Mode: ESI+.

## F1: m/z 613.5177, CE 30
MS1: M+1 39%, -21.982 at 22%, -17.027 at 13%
327.288/100 C20H39O3+;71.085/75 C5H11+;57.070/67 C4H9+;
95.085/58 C7H11+;91.054/51 C7H7+;109.101/49 C8H13+;
92.009/44;81.070/34 C6H9+;119.085/33 C9H11+;
67.054/32 C5H7+;93.070/29 C7H9+;97.101/28 C7H13+;
297.339/23;105.070/22 C8H9+;462.207/21;
83.085/21 C6H11+;133.101/20 C10H13+;88.971/20;
79.054/19 C6H7+;161.818/18;139.886/18;
55.054/18 C4H7+;115.102/18;87.996/17;
65.013/16
Which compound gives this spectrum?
Best ion formula, uncertain: C40H69O4+. Retention 19.9 min.

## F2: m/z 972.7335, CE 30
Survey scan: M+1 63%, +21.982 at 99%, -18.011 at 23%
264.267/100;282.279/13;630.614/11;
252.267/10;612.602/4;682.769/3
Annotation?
Ion formula C54H102NO13+; adduct and structure open. Retention 21.4 min.

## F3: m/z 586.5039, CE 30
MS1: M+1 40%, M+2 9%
341.267/100 C20H37O4+;327.251/90 C19H35O4+;95.086/50 C7H11+;
92.010/47;71.086/42 C5H11+;57.070/42 C4H9+;
85.101/40 C6H13+;109.101/33 C8H13+;509.453/29;
355.288/26;81.070/22 C6H9+;83.086/19 C6H11+;
313.236/18 C18H33O4+;67.054/16 C5H7+;123.116/14 C9H15+;
150.136/13;483.564/13;195.087/13;
211.207/12;57.029/12;56.991/10;
84.911/10;55.055/10 C4H7+;57.959/9;
59.888/9
What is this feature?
Best ion formula, uncertain: C34H68NO6+. Estimated probability 0.65. Retention 21.0 min.

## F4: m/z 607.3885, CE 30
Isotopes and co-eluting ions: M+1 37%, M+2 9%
495.266/100;439.202/64 C26H32O4P+ (loss of C12H24);383.139/35 C22H24O4P+;
551.328/18 C34H48O4P+ (loss of C4H8);327.075/15;57.070/9 C4H9+;
92.012/5;495.197/4;55.029/3
Best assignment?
Likely formula C38H55O4P ([M+H]+, ion C38H56O4P+). Estimated probability 0.86. Retention 19.9 min.
Candidates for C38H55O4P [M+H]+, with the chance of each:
- CC(C)(C)c1ccc(OP(=O)(Oc2ccc(C(C)(C)C)cc2C(C)(C)C)Oc2ccc(C(C)(C)C)cc2C(C)(C)C)cc1 (in silico) (0.16)
- (2-tert-butylphenyl) bis(2,4-ditert-butylphenyl) phosphate, CC(C)(C)c1ccc(OP(=O)(Oc2ccccc2C(C)(C)C)Oc2ccc(C(C)(C)C)cc2C(C)(C)C)c(C(C)(C)C)c1 (0.04)
- something else (0.80)

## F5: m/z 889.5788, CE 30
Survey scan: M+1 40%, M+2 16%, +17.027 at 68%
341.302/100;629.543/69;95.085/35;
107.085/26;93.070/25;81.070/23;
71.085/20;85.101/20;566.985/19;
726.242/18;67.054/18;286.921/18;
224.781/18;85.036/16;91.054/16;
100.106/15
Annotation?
Best ion formula, uncertain: C47H86O13P+. Retention 20.2 min.

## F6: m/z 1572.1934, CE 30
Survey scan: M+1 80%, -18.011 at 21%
184.073/100 C5H15NO4P+;124.999/4 C2H6O4P+;786.598/4;
921.363/3;1058.271/3
Annotation?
Probably PC 36:2, C44H84NO8P, as [2M+H]+. Another ion of the same compound would help confirm this. Estimated probability 0.87. Retention 20.3 min.

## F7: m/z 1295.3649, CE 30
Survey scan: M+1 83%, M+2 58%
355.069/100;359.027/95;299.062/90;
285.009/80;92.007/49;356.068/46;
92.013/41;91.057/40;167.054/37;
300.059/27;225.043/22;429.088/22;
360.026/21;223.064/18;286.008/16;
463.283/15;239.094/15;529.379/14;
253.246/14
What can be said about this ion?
Likely siloxane background ion. Estimated probability 0.95. Retention 20.5 min.

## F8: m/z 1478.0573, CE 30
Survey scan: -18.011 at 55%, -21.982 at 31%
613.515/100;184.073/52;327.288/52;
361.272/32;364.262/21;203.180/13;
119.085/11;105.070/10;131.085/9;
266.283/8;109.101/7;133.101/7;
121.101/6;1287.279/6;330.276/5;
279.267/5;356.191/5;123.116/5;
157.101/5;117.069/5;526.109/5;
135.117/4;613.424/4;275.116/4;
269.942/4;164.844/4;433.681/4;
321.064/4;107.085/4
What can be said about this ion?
Low-mass fragments fit 133.101 C10H13+, 131.085 C10H11+, 121.101 C9H13+, 119.085 C9H11+, 109.101 C8H13+, 105.070 C8H9+. No confident formula. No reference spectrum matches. Retention 19.9 min.

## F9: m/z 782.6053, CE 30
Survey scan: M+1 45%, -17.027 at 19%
184.073/100 C5H15NO4P+;146.981/16;86.096/12 C5H12N+;
599.497/8
Which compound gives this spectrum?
Best ion formula, uncertain: C45H85NO7P+. The call may need more than this one scan. Estimated probability 0.71. Retention 20.2 min.

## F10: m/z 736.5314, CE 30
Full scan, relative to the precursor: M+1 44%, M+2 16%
74.096/100 C4H12N+;359.256/18 C23H35O3+;184.073/15;
93.069/10 C7H9+;378.276/10;81.070/9 C6H9+;
67.054/8 C5H7+;95.085/8 C7H11+;79.054/8 C6H7+;
280.299/8 C19H38N+;91.054/7 C7H7+;131.085/7 C10H11+;
495.269/5;119.085/5 C9H11+;121.101/5 C9H13+;
107.086/5 C8H11+;117.070/5 C9H9+;145.100/4 C11H13+;
133.101/4;105.070/4;129.054/4;
293.284/3;159.117/3
What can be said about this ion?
Tentatively the lipid HexCer 34:2;O3 (C40H75NO9, [M+Na]+). The call may need more than this one scan. Estimated probability 0.57. Retention 19.8 min.

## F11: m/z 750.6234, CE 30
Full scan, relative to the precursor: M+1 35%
88.112/100;109.101/36 C8H13+;479.372/35 C29H51O5+;
465.355/28 C28H49O5+;561.486/27 C36H65O4+ (loss of C9H19NO3);67.054/21 C5H7+;
81.070/18 C6H9+;95.086/16 C7H11+;83.085/16 C6H11+;
121.101/13 C9H13+;69.070/12 C5H9+;97.101/10 C7H13+;
120.966/7;108.038/7;418.678/7;
92.010/7;609.160/6;155.107/6 C9H15O2+;
264.253/6;247.070/6;71.085/6 C5H11+;
135.117/5 C10H15+;127.950/5;93.070/5 C7H9+;
69.033/5 C4H5O+;59.979/5
Best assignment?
Best ion formula, uncertain: C45H84NO7+. Estimated probability 0.51. Retention 21.0 min.

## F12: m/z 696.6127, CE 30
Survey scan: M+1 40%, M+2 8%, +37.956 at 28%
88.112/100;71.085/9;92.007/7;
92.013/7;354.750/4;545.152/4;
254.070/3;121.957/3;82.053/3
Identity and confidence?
Low-mass fragments fit 88.112 C5H14N+, 71.085 C5H11+. Tentative formulas, best first: C42H82NO6+ (59% of fragment height). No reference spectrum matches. Retention 21.4 min.

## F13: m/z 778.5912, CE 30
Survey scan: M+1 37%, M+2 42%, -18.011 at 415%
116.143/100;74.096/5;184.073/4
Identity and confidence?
Low-mass fragments fit 116.143 C7H18N+, 74.096 C4H12N+. No confident formula. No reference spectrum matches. Retention 19.8 min.

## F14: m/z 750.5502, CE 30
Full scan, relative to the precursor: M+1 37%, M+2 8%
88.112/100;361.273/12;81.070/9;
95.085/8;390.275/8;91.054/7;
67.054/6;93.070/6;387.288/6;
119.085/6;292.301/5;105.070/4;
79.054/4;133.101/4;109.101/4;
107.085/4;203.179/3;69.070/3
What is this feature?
Tentative formulas, best first: C43H76NO9+ (96% of fragment height). The first would be C43H75NO9 as [M+H]+. Assuming C43H76NO9+: assigned ions: 387.288 C25H39O3+, 361.273 C23H37O3+, 119.085 C9H11+, 105.070 C8H9+, 95.085 C7H11+, 93.070 C7H9+, 91.054 C7H7+, 88.112 C5H14N+, 81.070 C6H9+, 79.054 C6H7+, 67.054 C5H7+. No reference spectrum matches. Retention 19.9 min.

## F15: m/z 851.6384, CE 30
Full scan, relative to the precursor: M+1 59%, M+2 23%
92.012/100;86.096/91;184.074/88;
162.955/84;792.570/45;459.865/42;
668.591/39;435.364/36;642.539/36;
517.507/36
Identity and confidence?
Ion formula C47H93KN2O6P+; adduct and structure open. Another ion of the same compound would help confirm this. Retention 21.5 min.

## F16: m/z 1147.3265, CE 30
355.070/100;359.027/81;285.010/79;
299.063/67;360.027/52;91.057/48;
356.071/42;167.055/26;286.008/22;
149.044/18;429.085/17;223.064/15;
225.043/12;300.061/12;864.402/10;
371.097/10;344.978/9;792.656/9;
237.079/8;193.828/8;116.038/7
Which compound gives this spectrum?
Likely siloxane background ion. Estimated probability 0.95. Retention 19.7 min.

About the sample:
Sample origin: Mus musculus
Acquired on: Thermo Q Exactive Orbitrap
Preparation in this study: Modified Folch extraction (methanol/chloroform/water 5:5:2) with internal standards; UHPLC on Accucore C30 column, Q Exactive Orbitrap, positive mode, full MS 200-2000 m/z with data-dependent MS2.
Dose: 100 uM
Strain: 3T3-L1
Material: differentiated adipocytes (cultured cells)
Time: 96 h
Treatment: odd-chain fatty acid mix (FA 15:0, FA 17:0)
Genotype: wild type
Dataset: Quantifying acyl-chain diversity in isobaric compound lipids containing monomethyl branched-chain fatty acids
